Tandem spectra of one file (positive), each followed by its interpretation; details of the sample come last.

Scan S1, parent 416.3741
85.0286 (17.69) C4H5O2+
144.1022 (2.62)
297.2796 (100.00) C19H37O2+
298.2826 (20.70)
355.2844 (4.00)
414.3586 (15.89)
416.3733 (10.16) C24H50NO4+ precursor
-> Tentative composition C24H50NO4+. tR 7.1 min.
Structure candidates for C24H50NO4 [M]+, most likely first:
CCCCCCCCCCCCCCCCC(=O)OCC[N+](C)(CCO)CCO (in silico) 11%
something else 89%

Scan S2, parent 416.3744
85.0284 (5.25) C4H5O2+
283.2634 (100.00) C18H35O2+
284.2671 (20.24)
285.2687 (2.04)
297.2793 (27.20) C19H37O2+
298.2831 (4.52)
414.3589 (5.04)
416.3750 (10.71) C24H50NO4+ precursor
-> Tentative composition C24H50NO4+. tR 7.2 min.

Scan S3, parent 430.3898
311.2952 (100.00) C20H39O2+
312.2983 (21.69)
313.3015 (2.29)
430.3896 (10.50) C25H52NO4+ precursor
-> Tentatively bis(2-hydroxyethyl)-methyl-(2-octadecanoyloxyethyl)azanium, CCCCCCCCCCCCCCCCCC(=O)OCC[N+](C)(CCO)CCO or a related isomer (C25H52NO4, [M]+). tR 7.4 min.
Structure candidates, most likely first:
bis(2-hydroxyethyl)-methyl-(2-octadecanoyloxyethyl)azanium, CCCCCCCCCCCCCCCCCC(=O)OCC[N+](C)(CCO)CCO as [M]+ 62%
2-(2-prop-2-enoxyethoxy)ethyl octadecanoate, C=CCOCCOCCOC(=O)CCCCCCCCCCCCCCCCC as [M+NH4]+ 4%
2-[2-[2-(methylamino)ethoxy]ethoxy]ethyl octadecanoate, CCCCCCCCCCCCCCCCCC(=O)OCCOCCOCCNC as [M+H]+ 3%
something else 31%

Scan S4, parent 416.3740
70.0658 (2.24)
88.0752 (5.08) C4H10NO+
114.0919 (8.73) C6H12NO+
132.1019 (96.73) C6H14NO2+
133.1042 (7.23)
150.1127 (10.18) C6H16NO3+
283.2630 (8.12) C18H35O2+
311.2468 (2.66)
311.2956 (100.00) C20H39O2+
312.2987 (23.13)
313.2984 (3.28)
416.3736 (30.66) C24H50NO4+ precursor
-> Tentatively CCCCCCCCCCCCCCCCCC(=O)OCCN(CCO)CCO or a related isomer (C24H49NO4, [M+H]+). Class: Fatty Acyls. tR 7.4 min.
Structure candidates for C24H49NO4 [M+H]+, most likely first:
CCCCCCCCCCCCCCCCCC(=O)OCCN(CCO)CCO 63%
something else 37%

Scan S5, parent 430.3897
311.2951 (100.00) C20H39O2+
312.2984 (21.75)
313.3021 (2.32)
430.3894 (10.09) C25H52NO4+ precursor
-> Tentatively bis(2-hydroxyethyl)-methyl-(2-octadecanoyloxyethyl)azanium, CCCCCCCCCCCCCCCCCC(=O)OCC[N+](C)(CCO)CCO or a related isomer (C25H52NO4, [M]+). tR 7.4 min.
Structure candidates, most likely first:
bis(2-hydroxyethyl)-methyl-(2-octadecanoyloxyethyl)azanium, CCCCCCCCCCCCCCCCCC(=O)OCC[N+](C)(CCO)CCO as [M]+ 62%
2-(2-prop-2-enoxyethoxy)ethyl octadecanoate, C=CCOCCOCCOC(=O)CCCCCCCCCCCCCCCCC as [M+NH4]+ 4%
2-[2-[2-(methylamino)ethoxy]ethoxy]ethyl octadecanoate, CCCCCCCCCCCCCCCCCC(=O)OCCOCCOCCNC as [M+H]+ 3%
something else 31%

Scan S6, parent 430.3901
85.0285 (8.93) C4H5O2+
311.2953 (100.00) C20H39O2+
312.2985 (21.86)
313.3020 (2.39)
428.3748 (8.56)
430.3895 (10.19) C25H52NO4+ precursor
-> Tentative composition C25H52NO4+. tR 7.5 min.
Structure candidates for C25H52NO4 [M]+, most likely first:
bis(2-hydroxyethyl)-methyl-(2-octadecanoyloxyethyl)azanium, CCCCCCCCCCCCCCCCCC(=O)OCC[N+](C)(CCO)CCO 21%
something else 79%

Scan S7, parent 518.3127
132.1019 (16.82) C6H14NO2+
311.2957 (12.54)
312.2994 (3.65)
398.3610 (2.71)
438.3562 (100.00) C24H49NNaO4+ (loss of SO3)
439.3593 (24.94)
440.3625 (5.40)
-> C24H49NNaO7S+; most likely C24H49NO7S as [M+Na]+. No structure assigned. tR 7.6 min.
Structure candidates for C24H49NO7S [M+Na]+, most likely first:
CCCCCCCCCCCCCCCCCC(=O)OCCN(CCO)CCOS(=O)(=O)O (in silico) 21%
something else 79%

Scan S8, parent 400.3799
283.2632 (2.40)
311.2954 (100.00) C20H39O2+ (loss of C4H11NO)
312.2962 (22.52)
313.3032 (3.32)
398.2473 (3.58)
400.3812 (10.91) C24H50NO3+ precursor
-> Tentatively 2-hydroxyethyl-dimethyl-(2-octadecanoyloxyethyl)azanium, CCCCCCCCCCCCCCCCCC(=O)OCC[N+](C)(C)CCO or a related isomer (C24H50NO3, [M]+). tR 7.7 min.
Structure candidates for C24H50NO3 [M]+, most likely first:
2-hydroxyethyl-dimethyl-(2-octadecanoyloxyethyl)azanium, CCCCCCCCCCCCCCCCCC(=O)OCC[N+](C)(C)CCO 59%
something else 41%

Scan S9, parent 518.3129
132.1017 (20.72) C6H14NO2+
311.2957 (13.99)
317.2072 (2.29)
398.3614 (6.10)
399.3666 (2.85)
402.8494 (2.09)
438.3558 (100.00) C24H49NNaO4+ (loss of SO3)
439.3601 (25.81)
440.3667 (3.43)
-> C24H49NNaO7S+; most likely C24H49NO7S as [M+Na]+. No structure assigned. tR 7.7 min.
Structure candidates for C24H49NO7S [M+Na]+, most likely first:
CCCCCCCCCCCCCCCCCC(=O)OCCN(CCO)CCOS(=O)(=O)O (in silico) 21%
something else 79%

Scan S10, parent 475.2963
147.1180 (3.00)
175.0161 (3.28)
251.0472 (79.98) C12H12O4P+
252.0503 (10.69)
269.0568 (3.67)
307.1091 (100.00) C16H20O4P+
308.1118 (22.20)
309.1190 (3.00)
311.2939 (10.52)
325.1158 (2.45)
363.1714 (91.55) C20H28O4P+
364.1762 (24.68)
365.1832 (2.38)
381.1842 (2.69)
419.2336 (10.47) C24H36O4P+ (loss of C4H8)
420.2374 (2.29)
-> C28H44O4P+; most likely C28H43O4P as [M+H]+. No structure assigned. Class: Organic phosphoric acids and derivatives. tR 7.7 min.
Structure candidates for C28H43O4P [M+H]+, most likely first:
bis(2,4-ditert-butylphenyl) hydrogen phosphate, CC(C)(C)c1ccc(OP(=O)(O)Oc2ccc(C(C)(C)C)cc2C(C)(C)C)c(C(C)(C)C)c1 30%
bis(2,6-ditert-butylphenyl) hydrogen phosphate, CC(C)(C)c1cccc(C(C)(C)C)c1OP(=O)(O)Oc1c(C(C)(C)C)cccc1C(C)(C)C 7%
CC(C)(C)CC(C)(C)c1ccc(OP(=O)(O)Oc2ccc(C(C)(C)CC(C)(C)C)cc2)cc1 4%
bis(3,5-ditert-butylphenyl) hydrogen phosphate, CC(C)(C)c1cc(OP(=O)(O)Oc2cc(C(C)(C)C)cc(C(C)(C)C)c2)cc(C(C)(C)C)c1 3%
something else 56%

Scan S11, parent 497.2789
184.0742 (6.68)
311.2914 (6.06)
441.2173 (25.85) C20H33N4O5S+ (loss of C4H8)
442.2265 (8.10)
497.2784 (100.00) C24H41N4O5S+ precursor
-> [M+H]+ of C24H40N4O5S; best candidate, uncertain: Cc1c(C)c(S(=O)(=O)NC(N)=NCCCC(N)C(=O)OC(C)(C)C)c(C)c2c1OC(C)(C)CC2. This scan alone may not settle the call. tR 7.7 min.
Structure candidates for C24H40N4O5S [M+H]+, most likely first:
Cc1c(C)c(S(=O)(=O)NC(N)=NCCCC(N)C(=O)OC(C)(C)C)c(C)c2c1OC(C)(C)CC2 53%
something else 47%

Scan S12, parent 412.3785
311.2952 (100.00) C20H39O2+
312.2984 (21.46)
313.3001 (2.70)
331.2199 (2.03)
412.3783 (10.23) C25H50NO3+ precursor
-> Tentative composition C25H50NO3+. tR 7.8 min.
Structure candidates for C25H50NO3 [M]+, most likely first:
2-(4-methylmorpholin-4-ium-4-yl)ethyl octadecanoate, CCCCCCCCCCCCCCCCCC(=O)OCC[N+]1(C)CCOCC1 24%
something else 76%

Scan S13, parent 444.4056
311.2953 (100.00) C20H39O2+
312.2984 (22.77)
325.3105 (8.77) C21H41O2+
326.3107 (2.28)
444.4077 (14.00) C26H54NO4+ precursor
-> Tentative composition C26H54NO4+. tR 7.9 min.
Structure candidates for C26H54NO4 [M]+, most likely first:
CCCCCCCCCCCCCCCCCC(=O)OCC[N+](C)(C)CCOCCO (in silico) 11%
something else 89%

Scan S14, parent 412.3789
311.2947 (100.00) C20H39O2+
312.2972 (19.74)
369.2092 (2.01)
412.3781 (9.83) C25H50NO3+ precursor
-> Tentative composition C25H50NO3+. tR 8.1 min.
Structure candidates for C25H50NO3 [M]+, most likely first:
2-(4-methylmorpholin-4-ium-4-yl)ethyl octadecanoate, CCCCCCCCCCCCCCCCCC(=O)OCC[N+]1(C)CCOCC1 24%
something else 76%

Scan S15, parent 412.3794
95.0855 (2.38)
311.2955 (100.00) C20H39O2+
312.2993 (25.15)
313.2982 (2.04)
339.2195 (3.65)
412.3803 (12.18) C25H50NO3+ precursor
-> Tentative composition C25H50NO3+. tR 8.1 min.
Structure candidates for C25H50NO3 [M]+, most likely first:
2-(4-methylmorpholin-4-ium-4-yl)ethyl octadecanoate, CCCCCCCCCCCCCCCCCC(=O)OCC[N+]1(C)CCOCC1 24%
something else 76%

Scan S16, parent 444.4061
99.0425 (5.25)
124.9985 (3.27)
132.1002 (5.25)
176.9924 (6.55)
311.2952 (100.00) C20H39O2+
312.2944 (19.87)
339.3281 (3.80)
442.3931 (2.83)
444.4081 (10.08) C26H54NO4+ precursor
-> Tentative composition C26H54NO4+. This scan alone may not settle the call. tR 8.2 min.

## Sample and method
Source: Mus musculus
Instrument: impact
Preparation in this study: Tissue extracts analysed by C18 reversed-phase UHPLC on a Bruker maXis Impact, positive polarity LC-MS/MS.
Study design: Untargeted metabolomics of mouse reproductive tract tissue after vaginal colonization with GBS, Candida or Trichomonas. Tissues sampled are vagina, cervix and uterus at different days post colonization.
Run details: treatment: GBS colonization; method: C18 RP-UHPLC positive maXis Impact; material: vagina
Repository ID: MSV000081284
